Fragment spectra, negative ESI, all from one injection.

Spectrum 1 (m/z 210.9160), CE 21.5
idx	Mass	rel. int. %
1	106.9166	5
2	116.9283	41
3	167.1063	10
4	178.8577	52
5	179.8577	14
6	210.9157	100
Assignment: Reads as inorganic or metal-containing ion. Eluted at 17.6 min.

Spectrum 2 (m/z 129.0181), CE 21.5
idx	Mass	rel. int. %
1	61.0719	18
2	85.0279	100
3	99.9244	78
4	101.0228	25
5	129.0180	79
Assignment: Reads as inorganic or metal-containing ion. This scan alone may not settle the call. The spectrum may be mixed. Eluted at 17.6 min.

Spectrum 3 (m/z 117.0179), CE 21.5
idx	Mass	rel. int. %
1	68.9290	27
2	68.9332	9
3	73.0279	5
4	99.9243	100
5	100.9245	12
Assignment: Reads as inorganic or metal-containing ion. The spectrum may be mixed. Eluted at 17.6 min.

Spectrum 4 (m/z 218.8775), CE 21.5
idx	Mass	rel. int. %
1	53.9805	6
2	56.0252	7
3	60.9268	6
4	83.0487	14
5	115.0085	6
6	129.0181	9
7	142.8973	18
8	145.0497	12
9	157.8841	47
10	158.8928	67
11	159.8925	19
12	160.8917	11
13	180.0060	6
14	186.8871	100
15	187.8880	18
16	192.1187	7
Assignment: Reads as inorganic or metal-containing ion. Eluted at 17.6 min.

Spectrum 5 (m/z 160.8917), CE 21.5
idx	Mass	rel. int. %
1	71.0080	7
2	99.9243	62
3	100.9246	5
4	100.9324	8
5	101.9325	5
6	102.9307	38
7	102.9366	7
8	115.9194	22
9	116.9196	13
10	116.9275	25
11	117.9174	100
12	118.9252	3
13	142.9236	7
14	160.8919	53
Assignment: Reads as inorganic or metal-containing ion. The spectrum may be mixed. Eluted at 17.6 min.

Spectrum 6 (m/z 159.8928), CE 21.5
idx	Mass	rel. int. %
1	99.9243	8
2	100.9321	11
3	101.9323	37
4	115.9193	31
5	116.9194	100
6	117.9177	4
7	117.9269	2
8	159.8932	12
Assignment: Reads as inorganic or metal-containing ion. The spectrum may be mixed. Eluted at 17.6 min.

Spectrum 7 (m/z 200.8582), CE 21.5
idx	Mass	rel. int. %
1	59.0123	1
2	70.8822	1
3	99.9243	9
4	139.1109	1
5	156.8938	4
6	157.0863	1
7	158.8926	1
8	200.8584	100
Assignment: Reads as inorganic or metal-containing ion. Eluted at 17.6 min.

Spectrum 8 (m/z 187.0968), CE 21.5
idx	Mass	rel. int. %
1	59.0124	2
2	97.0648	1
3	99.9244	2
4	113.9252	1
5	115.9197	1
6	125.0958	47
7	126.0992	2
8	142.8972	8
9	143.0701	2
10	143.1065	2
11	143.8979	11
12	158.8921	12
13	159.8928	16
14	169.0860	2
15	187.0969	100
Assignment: Reads as inorganic or metal-containing ion. This scan alone may not settle the call. Eluted at 17.6 min.

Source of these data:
Organism or sample type: Solanum lycopersicum
Mass spectrometer: Thermo Q Exactive Plus Orbitrap
Method: C30 reversed phase, negative mode
Strain: Moneymaker
Treatment: control (no waterlogging)
Material: roots
Extract: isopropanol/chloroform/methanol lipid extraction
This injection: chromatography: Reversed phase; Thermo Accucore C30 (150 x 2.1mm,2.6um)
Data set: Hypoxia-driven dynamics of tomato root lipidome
